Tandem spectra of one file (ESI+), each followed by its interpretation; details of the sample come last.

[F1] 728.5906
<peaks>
83.0858,14 <C6H11+>;
85.1013,19 <C6H13+>;
89.0597,12;
95.0854,5 <C7H11+>;
97.1012,9 <C7H13+>;
100.1121,15;
103.0755,8 <C5H11O2+>;
111.1167,5 <C8H15+>;
121.1009,4 <C9H13+>;
133.0858,6;
282.2806,5 <C18H36NO+>;
364.3576,99 <C24H46NO+>;
365.3610,100;
391.3036,14 <C21H43O6+>
</peaks>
Ion formula probably C38H82NO11+. This scan alone may not settle the call. Confidence 0.82. RT = 6.0 min

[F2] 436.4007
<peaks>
83.0857,5 <C6H11+>;
85.1013,100 <C6H13+>;
89.0598,12;
97.1012,9 <C7H13+>;
99.1169,13 <C7H15+>;
103.0754,7 <C5H11O2+>;
111.1169,6 <C8H15+>;
113.1325,10 <C8H17+>;
117.0911,31 <C6H13O2+>;
127.1481,5 <C9H19+>;
169.1953,7 <C12H25+>;
227.2372,16 <C15H31O+>;
285.2790,18;
419.3733,18 <C24H51O5+ loss of NH3>
</peaks>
Tentatively 2-[2-[2-(2-hexadecoxyethoxy)ethoxy]ethoxy]ethanol, CCCCCCCCCCCCCCCCOCCOCCOCCOCCO or a related isomer (C24H50O5, [M+NH4]+). Confidence 0.52. RT = 5.9 min.
Possible structures for C24H50O5 [M+NH4]+ (probability): 0.43 2-[2-[2-(2-hexadecoxyethoxy)ethoxy]ethoxy]ethanol, CCCCCCCCCCCCCCCCOCCOCCOCCOCCO; 0.08 CCCCCCCCCCCCOCC(C)OCC(C)OCC(C)OCC(C)O; 0.03 CCCCCCCCCCCCCCCOCC(C)OCCOCCOCCO (in silico); 0.46 something else

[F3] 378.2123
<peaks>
79.0545,13 <C6H7+>;
81.0702,21 <C6H9+>;
83.0494,14 <C5H7O+>;
83.0857,41 <C6H11+>;
85.0286,13 <C4H5O2+>;
85.0649,23 <C5H9O+>;
93.0700,16 <C7H9+>;
95.0491,13 <C6H7O+>;
95.0856,36 <C7H11+>;
97.0649,100 <C6H9O+>;
97.1014,25 <C7H13+>;
99.0441,72 <C5H7O2+>;
99.0804,15 <C6H11O+>;
100.1121,49;
101.0599,36 <C5H9O2+>;
107.0855,14 <C8H11+>;
109.0651,22 <C7H9O+>;
109.1012,16 <C8H13+>;
111.0440,9 <C6H7O2+>;
111.0805,38 <C7H11O+>;
111.1167,9 <C8H15+>;
113.0597,33 <C6H9O2+>;
115.0756,34 <C6H11O2+>;
121.1011,18 <C9H13+>;
123.0805,29 <C8H11O+>;
125.0597,9 <C7H9O2+>;
125.0959,12 <C8H13O+>;
131.0702,9 <C6H11O3+>;
135.1165,13 <C10H15+>;
137.0964,8 <C9H13O+>;
139.0754,14 <C8H11O2+>;
141.0911,21 <C8H13O2+>;
155.1068,8 <C9H15O2+>;
157.0860,9 <C8H13O3+>;
296.2946,11;
378.2133,10 <precursor>
</peaks>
Ion formula probably C17H32NO8+. Confidence 0.64. RT = 6.2 min

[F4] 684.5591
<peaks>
81.0703,4 <C6H9+>;
83.0858,7 <C6H11+>;
85.1013,100 <C6H13+>;
87.0443,6 <C4H7O2+>;
87.0807,12 <C5H11O+>;
89.0598,53;
97.0650,5 <C6H9O+>;
97.1012,14 <C7H13+>;
99.1169,15 <C7H15+>;
101.0598,8 <C5H9O2+>;
103.0754,42 <C5H11O2+>;
109.1014,5 <C8H13+>;
111.1168,9 <C8H15+>;
113.1327,8 <C8H17+>;
117.0911,18 <C6H13O2+>;
123.0416,5;
131.1068,8 <C7H15O2+>;
133.0858,21;
147.1017,15 <C7H15O3+>;
161.1175,5 <C8H17O3+>;
169.1952,7 <C12H25+>;
191.1280,7 <C9H19O4+>;
205.1438,5 <C10H21O4+>;
227.2368,13 <C15H31O+>;
271.2632,9 <C17H35O2+>;
285.2789,19 <C18H37O2+>;
299.2946,11 <C19H39O2+>;
387.3434,5;
684.5566,4 <precursor>
</peaks>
C36H78NO10+; most likely C36H74O10 as [M+NH4]+. No structure assigned. Likely class: Organooxygen compounds. Confidence 0.99. RT = 6.1 min.
Possible structures for C36H74O10 [M+NH4]+ (probability): 0.27 CCCCCCCCCCCCOCC(C)OCC(C)OCC(C)OCC(C)OCC(C)OCC(C)OCCOCCOCCO; 0.73 something else

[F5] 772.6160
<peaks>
83.0857,11 <C6H11+>;
85.0653,5 <C5H9O+>;
85.1013,100 <C6H13+>;
87.0443,9 <C4H7O2+>;
87.0806,20 <C5H11O+>;
89.0599,89 <C4H9O2+>;
95.0855,4 <C7H11+>;
97.1013,17 <C7H13+>;
99.0802,4 <C6H11O+>;
99.1169,18 <C7H15+>;
101.0599,21 <C5H9O2+>;
103.0755,71 <C5H11O2+>;
109.1013,5 <C8H13+>;
111.1168,9 <C8H15+>;
113.1328,8 <C8H17+>;
117.0910,13 <C6H13O2+>;
123.0416,9;
123.0803,4 <C8H11O+>;
127.1481,6 <C9H19+>;
129.0914,5 <C7H13O2+>;
131.1067,15 <C7H15O2+>;
133.0861,31 <C6H13O3+>;
145.1224,8 <C8H17O2+>;
147.1018,21 <C7H15O3+>;
161.1172,6 <C8H17O3+>;
169.1946,8 <C12H25+>;
177.1124,7 <C8H17O4+>;
191.1279,11 <C9H19O4+>;
227.2373,16 <C15H31O+>;
271.2638,35 <C17H35O2+>;
285.2791,12 <C18H37O2+>;
329.3059,8 <C20H41O3+>;
772.6106,6 <precursor>
</peaks>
Ion formula probably C40H86NO12+. Confidence 0.67. RT = 6.0 min.
Possible structures for C40H82O12 [M+NH4]+ (probability): 0.22 CCCCCCCCCCCCOCC(C)OCC(C)OCC(C)OCC(C)OCC(C)OCC(C)OCCOCCOCCOCCOCCO; 0.78 something else

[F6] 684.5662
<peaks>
83.0859,12 <C6H11+>;
85.1014,100 <C6H13+>;
87.0805,14 <C5H11O+>;
89.0598,56;
95.0855,9 <C7H11+>;
97.0648,9 <C6H9O+>;
97.1015,16 <C7H13+>;
99.0796,6 <C6H11O+>;
99.1167,9 <C7H15+>;
101.0599,9 <C5H9O2+>;
103.0753,34 <C5H11O2+>;
111.1170,6 <C8H15+>;
113.1327,13 <C8H17+>;
115.0753,7 <C6H11O2+>;
117.0696,8 <C9H9+>;
117.0909,22 <C6H13O2+>;
123.0414,9;
123.0805,9 <C8H11O+>;
127.1483,7 <C9H19+>;
131.1063,9 <C7H15O2+>;
133.0860,25;
145.1217,5 <C8H17O2+>;
147.1017,14 <C7H15O3+>;
151.9922,5;
169.1952,8 <C12H25+>;
205.1439,5 <C10H21O4+>;
220.9361,5;
227.2376,7 <C15H31O+>;
249.1682,5;
255.2690,8 <C17H35O+>;
271.2643,5 <C17H35O2+>;
285.2798,14 <C18H37O2+>;
299.2952,8 <C19H39O2+>;
386.3406,6;
387.3424,11;
477.1441,5
</peaks>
C36H78NO10+; most likely C36H74O10 as [M+NH4]+. No structure assigned. Confidence 0.97. RT = 6.1 min.
Possible structures for C36H74O10 [M+NH4]+ (probability): 0.27 CCCCCCCCCCCCOCC(C)OCC(C)OCC(C)OCC(C)OCC(C)OCC(C)OCCOCCOCCO; 0.73 something else

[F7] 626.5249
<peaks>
83.0858,11 <C6H11+>;
85.1013,100 <C6H13+>;
87.0442,6 <C4H7O2+>;
87.0805,8 <C5H11O+>;
89.0598,54;
95.0855,9 <C7H11+>;
97.0648,9 <C6H9O+>;
97.1012,16 <C7H13+>;
99.1167,12 <C7H15+>;
101.0598,13 <C5H9O2+>;
103.0754,47 <C5H11O2+>;
109.1012,9 <C8H13+>;
111.1166,10 <C8H15+>;
113.1326,9 <C8H17+>;
117.0697,10 <C9H9+>;
117.0911,13 <C6H13O2+>;
119.0852,6 <C9H11+>;
121.1011,5 <C9H13+>;
123.0414,15;
123.0803,6 <C8H11O+>;
123.1170,9 <C9H15+>;
131.1069,9 <C7H15O2+>;
133.0858,21;
137.0962,6 <C9H13O+>;
145.1219,6 <C8H17O2+>;
147.1013,20 <C7H15O3+>;
161.1172,7 <C8H17O3+>;
169.1950,7 <C12H25+>;
181.0833,5;
191.1281,9 <C9H19O4+>;
211.0940,6;
227.2374,16 <C15H31O+>;
271.2631,12 <C17H35O2+>;
285.2785,14 <C18H37O2+>;
299.2937,7 <C19H39O2+>;
310.3105,6 <C20H40NO+>
</peaks>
Tentatively CCCCCCCCCCCCOCC(C)OCC(C)OCC(C)OCC(C)OCC(C)OCCOCCOCCO or a related isomer (C33H68O9, [M+NH4]+). Likely class: Organooxygen compounds. Confidence 0.52. RT = 6.0 min.
Possible structures for C33H68O9 [M+NH4]+ (probability): 0.27 CCCCCCCCCCCCOCC(C)OCC(C)OCC(C)OCC(C)OCC(C)OCCOCCOCCO; 0.73 something else

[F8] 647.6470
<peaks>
256.2635,17 <C16H34NO+>;
284.2951,25 <C18H38NO+>;
310.3105,100 <C20H40NO+>;
338.3419,38 <C22H44NO+>;
364.3578,13 <C24H46NO+>
</peaks>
Ion formula probably C42H83N2O2+. Confidence 0.83. RT = 6.1 min

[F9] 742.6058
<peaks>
81.0700,6 <C6H9+>;
83.0857,10 <C6H11+>;
85.1013,100 <C6H13+>;
87.0441,9 <C4H7O2+>;
87.0805,12 <C5H11O+>;
89.0598,56;
95.0857,6 <C7H11+>;
97.1013,12 <C7H13+>;
99.1169,16 <C7H15+>;
101.0598,11 <C5H9O2+>;
103.0754,45 <C5H11O2+>;
109.1014,6 <C8H13+>;
111.1169,7 <C8H15+>;
113.1324,8 <C8H17+>;
117.0699,13 <C9H9+>;
117.0912,15 <C6H13O2+>;
123.0419,5;
123.0806,4 <C8H11O+>;
127.1485,5 <C9H19+>;
131.1069,9 <C7H15O2+>;
133.0863,17;
145.1225,9 <C8H17O2+>;
147.1015,16 <C7H15O3+>;
161.1177,6 <C8H17O3+>;
169.1950,4 <C12H25+>;
177.1123,5;
191.1280,5 <C9H19O4+>;
205.1442,5 <C10H21O4+>;
227.2374,15 <C15H31O+>;
255.2678,7 <C17H35O+>;
271.2629,7 <C17H35O2+>;
285.2780,19 <C18H37O2+>;
299.2942,17 <C19H39O2+>;
313.3094,5 <C20H41O2+>;
447.3493,6;
742.6101,6 <precursor>
</peaks>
Tentatively CCCCCCCCCCCCCCCCOCC(C)OCC(C)OCC(C)OCCOCCOCCOCCOCCOCCOCCO or a related isomer (C39H80O11, [M+NH4]+). Likely class: Organooxygen compounds. Confidence 0.51. RT = 6.2 min

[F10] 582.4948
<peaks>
83.0857,16 <C6H11+>;
85.1014,100 <C6H13+>;
87.0805,8 <C5H11O+>;
89.0598,47;
95.0856,14 <C7H11+>;
97.0648,14 <C6H9O+>;
97.1012,13 <C7H13+>;
99.0442,8 <C5H7O2+>;
99.1169,12 <C7H15+>;
101.0597,9 <C5H9O2+>;
103.0753,32 <C5H11O2+>;
109.1013,5 <C8H13+>;
111.0806,8 <C7H11O+>;
111.1168,8 <C8H15+>;
113.0598,6 <C6H9O2+>;
113.1325,5 <C8H17+>;
117.0699,11 <C9H9+>;
117.0910,20 <C6H13O2+>;
119.0857,7 <C9H11+>;
123.0416,14;
123.0808,8 <C8H11O+>;
123.1171,7 <C9H15+>;
133.0862,11;
147.1016,17 <C7H15O3+>;
151.1482,5 <C11H19+>;
169.1953,10 <C12H25+>;
177.1125,5;
205.1434,8 <C10H21O4+>;
227.2371,15 <C15H31O+>;
271.2631,19 <C17H35O2+>;
283.2639,7 <C18H35O2+>;
285.2776,11 <C18H37O2+>;
298.3119,8 <C19H40NO+>;
299.3140,8;
329.3037,7;
338.3401,5
</peaks>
Tentatively CCCCCCCCCCCCOCC(C)OCC(C)OCC(C)OCC(C)OCC(C)OCCOCCO or a related isomer (C31H64O8, [M+NH4]+). Confidence 0.51. RT = 6.0 min.
Possible structures for C31H64O8 [M+NH4]+ (probability): 0.35 CCCCCCCCCCCCOCC(C)OCC(C)OCC(C)OCC(C)OCC(C)OCCOCCO; 0.65 something else

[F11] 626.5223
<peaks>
83.0856,7 <C6H11+>;
85.1013,100 <C6H13+>;
87.0441,6 <C4H7O2+>;
87.0806,13 <C5H11O+>;
89.0598,58;
97.1014,11 <C7H13+>;
99.1169,15 <C7H15+>;
101.0598,9 <C5H9O2+>;
103.0755,54 <C5H11O2+>;
111.1169,9 <C8H15+>;
113.1326,7 <C8H17+>;
117.0911,11 <C6H13O2+>;
127.1484,5 <C9H19+>;
131.1068,10 <C7H15O2+>;
133.0860,16;
145.1225,5 <C8H17O2+>;
147.1017,20 <C7H15O3+>;
161.1173,6 <C8H17O3+>;
169.1949,8 <C12H25+>;
191.1282,6 <C9H19O4+>;
205.1435,6 <C10H21O4+>;
227.2369,16 <C15H31O+>;
271.2635,26 <C17H35O2+>;
285.2791,17 <C18H37O2+>;
329.3052,6 <C20H41O3+>
</peaks>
Tentatively CCCCCCCCCCCCOCC(C)OCC(C)OCC(C)OCC(C)OCC(C)OCCOCCOCCO or a related isomer (C33H68O9, [M+NH4]+). Confidence 0.52. RT = 5.9 min.
Possible structures for C33H68O9 [M+NH4]+ (probability): 0.27 CCCCCCCCCCCCOCC(C)OCC(C)OCC(C)OCC(C)OCC(C)OCCOCCOCCO; 0.73 something else

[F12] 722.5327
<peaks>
85.1014,13 <C6H13+>;
327.0783,54 <C18H16O4P+>;
453.2193,34 <C27H34O4P+>;
579.3600,43 <C36H52O4P+>;
705.5007,100 <C45H70O4P+ loss of NH3>
</peaks>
Ion formula probably C45H73NO4P+. Confidence 0.51. RT = 5.9 min.
Possible structures for C45H69O4P [M+NH4]+ (probability): 0.20 tris(4-nonylphenyl) phosphate, CCCCCCCCCc1ccc(OP(=O)(Oc2ccc(CCCCCCCCC)cc2)Oc2ccc(CCCCCCCCC)cc2)cc1; 0.05 tris(2-nonylphenyl) phosphate, CCCCCCCCCc1ccccc1OP(=O)(Oc1ccccc1CCCCCCCCC)Oc1ccccc1CCCCCCCCC; 0.03 (3-nonylphenyl) bis(4-nonylphenyl) phosphate, CCCCCCCCCc1ccc(OP(=O)(Oc2ccc(CCCCCCCCC)cc2)Oc2cccc(CCCCCCCCC)c2)cc1; 0.03 CC(C)CCCCCCc1ccc(OP(=O)(Oc2ccc(CCCCCCC(C)C)cc2)Oc2ccc(CCCCCCC(C)C)cc2)cc1 (in silico); 0.69 something else

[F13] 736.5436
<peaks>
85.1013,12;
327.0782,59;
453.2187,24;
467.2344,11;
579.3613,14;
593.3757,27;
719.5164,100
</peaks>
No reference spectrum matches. Candidate ion formulas, none certain: C39H75N3NaO8+ (98% of fragment height); C46H75NO4P+ (98% of fragment height). Precursor loses NH3 to 719.5164. Small ions: 85.1013 C6H13+. RT = 6.1 min

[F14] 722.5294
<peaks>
85.1013,12 <C6H13+>;
251.0464,4 <C12H12O4P+>;
327.0782,54 <C18H16O4P+>;
453.2192,32 <C27H34O4P+>;
579.3602,40 <C36H52O4P+>;
705.5012,100 <C45H70O4P+ loss of NH3>
</peaks>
Ion formula probably C45H73NO4P+. Confidence 0.51. RT = 5.9 min.
Possible structures for C45H69O4P [M+NH4]+ (probability): 0.20 tris(4-nonylphenyl) phosphate, CCCCCCCCCc1ccc(OP(=O)(Oc2ccc(CCCCCCCCC)cc2)Oc2ccc(CCCCCCCCC)cc2)cc1; 0.05 tris(2-nonylphenyl) phosphate, CCCCCCCCCc1ccccc1OP(=O)(Oc1ccccc1CCCCCCCCC)Oc1ccccc1CCCCCCCCC; 0.03 (3-nonylphenyl) bis(4-nonylphenyl) phosphate, CCCCCCCCCc1ccc(OP(=O)(Oc2ccc(CCCCCCCCC)cc2)Oc2cccc(CCCCCCCCC)c2)cc1; 0.03 CC(C)CCCCCCc1ccc(OP(=O)(Oc2ccc(CCCCCCC(C)C)cc2)Oc2ccc(CCCCCCC(C)C)cc2)cc1 (in silico); 0.69 something else

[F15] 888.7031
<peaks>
83.0858,14 <C6H11+>;
85.0648,5 <C5H9O+>;
85.1013,100 <C6H13+>;
87.0442,10 <C4H7O2+>;
87.0806,28 <C5H11O+>;
89.0598,97 <C4H9O2+>;
97.1013,22 <C7H13+>;
99.1170,13 <C7H15+>;
101.0600,18 <C5H9O2+>;
103.0755,67 <C5H11O2+>;
111.1170,13 <C8H15+>;
113.1325,11 <C8H17+>;
117.0911,9 <C6H13O2+>;
125.1325,7 <C9H17+>;
129.0913,5 <C7H13O2+>;
131.1068,16 <C7H15O2+>;
133.0862,17 <C6H13O3+>;
145.1223,4 <C8H17O2+>;
147.1016,23 <C7H15O3+>;
161.1169,11 <C8H17O3+>;
169.1949,7 <C12H25+>;
205.1433,8 <C10H21O4+>;
227.2372,10 <C15H31O+>;
271.2634,43 <C17H35O2+>;
285.2775,7 <C18H37O2+>;
315.2891,5 <C19H39O3+>;
329.3048,8 <C20H41O3+>;
447.3449,4 <C28H47O4+>;
524.5766,10 <C35H74NO+>;
525.5788,20;
888.7079,7 <precursor>
</peaks>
C46H98NO14+; most likely C46H94O14 as [M+NH4]+. No structure assigned. Confidence 0.75. RT = 6.1 min

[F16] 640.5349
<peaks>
83.0856,14 <C6H11+>;
85.1013,100 <C6H13+>;
87.0444,5 <C4H7O2+>;
87.0808,5 <C5H11O+>;
89.0598,45;
95.0855,17 <C7H11+>;
97.0647,17 <C6H9O+>;
97.1011,14 <C7H13+>;
99.0440,12 <C5H7O2+>;
99.0805,7 <C6H11O+>;
99.1167,12 <C7H15+>;
101.0598,11 <C5H9O2+>;
103.0754,35 <C5H11O2+>;
109.1013,14 <C8H13+>;
111.0804,7 <C7H11O+>;
111.1171,12 <C8H15+>;
113.0596,10 <C6H9O2+>;
115.0760,6 <C6H11O2+>;
117.0910,19 <C6H13O2+>;
123.0418,7;
123.0803,12 <C8H11O+>;
131.0710,6 <C6H11O3+>;
133.0861,14;
137.1325,6 <C10H17+>;
145.1222,6 <C8H17O2+>;
147.1013,14 <C7H15O3+>;
177.1122,7;
189.1624,6;
227.2377,11 <C15H31O+>;
231.1625,6;
255.2691,11 <C17H35O+>;
283.2626,9 <C18H35O2+>;
285.2796,24 <C18H37O2+>;
299.2948,7 <C19H39O2+>;
313.3095,7 <C20H41O2+>;
399.8139,5
</peaks>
C34H74NO9+; most likely C34H70O9 as [M+NH4]+. No structure assigned. This scan alone may not settle the call. Confidence 0.87. RT = 6.1 min.
Possible structures for C34H70O9 [M+NH4]+ (probability): 0.43 CCCCCCCCCCCCOCC(C)OCC(C)OCC(C)OCC(C)OCC(C)OCC(C)OCCOCCO; 0.57 something else

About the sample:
Species: Marinobacter
Instrument: Q Exactive
Preparation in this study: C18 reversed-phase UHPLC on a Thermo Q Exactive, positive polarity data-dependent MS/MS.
Dataset: Bacterial inhibitory zone exp 20190118
Accession: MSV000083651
